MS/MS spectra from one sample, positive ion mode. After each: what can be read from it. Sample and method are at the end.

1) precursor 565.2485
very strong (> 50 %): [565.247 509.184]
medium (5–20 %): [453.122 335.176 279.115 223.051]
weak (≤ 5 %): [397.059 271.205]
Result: Tentative composition C29H43O7P2+. Estimated probability 0.58. Observed at 4.7 min.
Peaks: 271.205 C19H27O+; 397.059 C17H19O7P2+; 453.122 C21H27O7P2+; 509.184 C25H35O7P2+ loss of C4H8; 565.247 precursor

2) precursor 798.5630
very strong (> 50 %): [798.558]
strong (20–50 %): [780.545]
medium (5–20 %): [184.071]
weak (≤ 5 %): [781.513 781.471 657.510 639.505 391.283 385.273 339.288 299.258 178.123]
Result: Tentative composition C44H81NO9P+. This scan alone may not settle the call. Observed at 4.7 min.

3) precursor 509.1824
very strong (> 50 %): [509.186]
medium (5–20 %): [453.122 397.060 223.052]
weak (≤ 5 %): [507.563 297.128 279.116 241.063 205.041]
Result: Likely metal adduct ion. Estimated probability 0.66. Observed at 4.7 min.

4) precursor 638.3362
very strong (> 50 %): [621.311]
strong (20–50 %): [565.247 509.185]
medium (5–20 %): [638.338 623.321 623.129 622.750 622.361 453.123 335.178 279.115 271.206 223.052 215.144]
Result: Tentative composition C33H54NO7P2+. Estimated probability 0.59. Observed at 4.7 min.
Candidates for C33H50O7P2 [M+NH4]+, with the chance of each: CC(C)(C)c1ccc(OP2OCC3(CO2)COP(=O)(Oc2ccc(C(C)(C)C)cc2C(C)(C)C)OC3)c(C(C)(C)C)c1 0.39; something else 0.61
Peaks: 215.144 C15H19O+; 223.052 C11H12O3P+; 271.206 C19H27O+; 453.123 C21H27O7P2+; 509.185 C25H35O7P2+; 565.247 C29H43O7P2+ loss of C4H11N; 621.311 C33H51O7P2+ loss of NH3; 638.338 precursor

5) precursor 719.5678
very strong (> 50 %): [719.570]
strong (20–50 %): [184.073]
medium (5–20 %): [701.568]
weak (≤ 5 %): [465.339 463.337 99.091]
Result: Likely formula C39H79N2O7P ([M+H]+, ion C39H80N2O7P+). Estimated probability 0.89. Observed at 4.7 min.
Peaks: 99.091 C5H11N2+; 184.073 C5H15NO4P+; 719.570 precursor

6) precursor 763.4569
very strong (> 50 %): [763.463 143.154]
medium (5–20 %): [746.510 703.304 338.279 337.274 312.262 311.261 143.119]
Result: By mass alone: 143.154 C8H19N2+, 143.119 C7H15N2O+. Observed at 4.7 min.

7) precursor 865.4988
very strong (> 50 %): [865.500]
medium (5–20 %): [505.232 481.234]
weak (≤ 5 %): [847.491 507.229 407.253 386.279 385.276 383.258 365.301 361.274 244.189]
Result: Tentative composition C48H75NaO10P+. Observed at 4.7 min.
Peaks: 365.301 C21H42NaO3+; 385.276 C25H37O3+; 847.491 C48H73NaO9P+ loss of H2O; 865.500 precursor

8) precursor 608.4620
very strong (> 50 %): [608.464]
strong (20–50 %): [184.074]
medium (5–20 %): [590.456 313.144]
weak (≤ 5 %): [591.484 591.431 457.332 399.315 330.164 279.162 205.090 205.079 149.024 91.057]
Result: Tentatively the lipid LPC 24:0 (C32H66NO7P, [M+H]+). Estimated probability 0.52. Observed at 4.9 min.
Peaks: 149.024 C8H5O3+; 457.332 C22H50O7P+; 590.456 C32H65NO6P+ loss of H2O; 608.464 precursor

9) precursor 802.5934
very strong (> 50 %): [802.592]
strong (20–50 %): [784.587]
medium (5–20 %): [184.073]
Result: Tentative composition C44H85NO9P+. Estimated probability 0.63. Observed at 4.9 min.
Peaks: 184.073 C5H15NO4P+; 784.587 C44H83NO8P+ loss of H2O; 802.592 precursor

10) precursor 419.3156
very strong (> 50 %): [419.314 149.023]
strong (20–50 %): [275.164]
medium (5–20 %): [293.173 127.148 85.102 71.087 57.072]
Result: [M+H]+ of C26H42O4; probably Diisononyl phthalate, CC(C)CCCCCCOC(=O)c1ccccc1C(=O)OCCCCCCC(C)C or a near isomer. Estimated probability 0.76. Observed at 4.9 min.
Candidates for C26H42O4 [M+H]+, with the chance of each: Diisononyl phthalate, CC(C)CCCCCCOC(=O)c1ccccc1C(=O)OCCCCCCC(C)C 0.76; Bis(3,5,5-trimethylhexyl) phthalate, CC(CCOC(=O)c1ccccc1C(=O)OCCC(C)CC(C)(C)C)CC(C)(C)C 0.08; something else 0.16
Peaks: 85.102 C6H13+; 127.148 C9H19+; 149.023 C8H5O3+; 275.164 C17H23O3+; 293.173 C17H25O4+; 419.314 precursor

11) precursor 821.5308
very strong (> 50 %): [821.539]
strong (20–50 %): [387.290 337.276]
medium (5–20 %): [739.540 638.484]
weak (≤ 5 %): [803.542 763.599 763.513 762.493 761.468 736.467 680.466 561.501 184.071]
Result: Likely formula C46H77O10P ([M+H]+, ion C46H78O10P+). This scan alone may not settle the call. Estimated probability 0.82. Observed at 4.9 min.
Peaks: 337.276 C21H37O3+; 387.290 C25H39O3+; 821.539 precursor

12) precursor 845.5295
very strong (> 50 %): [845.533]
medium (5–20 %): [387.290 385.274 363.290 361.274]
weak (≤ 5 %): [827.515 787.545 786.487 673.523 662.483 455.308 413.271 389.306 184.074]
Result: Tentative composition C48H78O10P+. Observed at 4.9 min.
Peaks: 361.274 C23H37O3+; 363.290 C23H39O3+; 387.290 C25H39O3+; 389.306 C25H41O3+; 827.515 C48H76O9P+ loss of H2O; 845.533 precursor

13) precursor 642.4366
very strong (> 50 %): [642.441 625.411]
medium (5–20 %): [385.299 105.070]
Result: Tentative composition C38H60NO7+. Estimated probability 0.51. Observed at 5.0 min.
Candidates for C38H56O7 [M+NH4]+, with the chance of each: CCCCCCCCCCCCCCCC(=O)OCC(O)C1OC(c2ccc(C)cc2)OC2COC(c3ccc(C)cc3)OC21 (in silico) 0.10; something else 0.90
Peaks: 105.070 C8H9+; 625.411 C38H57O7+ loss of NH3; 642.441 precursor

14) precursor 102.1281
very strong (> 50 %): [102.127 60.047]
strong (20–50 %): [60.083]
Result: Tentative composition C6H16N+. Observed at 5.0 min.

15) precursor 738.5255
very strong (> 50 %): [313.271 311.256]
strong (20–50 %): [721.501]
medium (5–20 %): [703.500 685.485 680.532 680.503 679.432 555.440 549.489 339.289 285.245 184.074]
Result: Tentative composition C38H77NO10P+. This scan alone may not settle the call. Estimated probability 0.81. Observed at 5.0 min.
Peaks: 184.074 C5H15NO4P+; 311.256 C19H35O3+; 339.289 C21H39O3+; 549.489 C35H65O4+; 685.485 C38H70O8P+ loss of 2 H2O + NH3; 721.501 C38H74O10P+ loss of NH3

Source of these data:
Run type: pooled QC
Method: QTOF positive mode
Title: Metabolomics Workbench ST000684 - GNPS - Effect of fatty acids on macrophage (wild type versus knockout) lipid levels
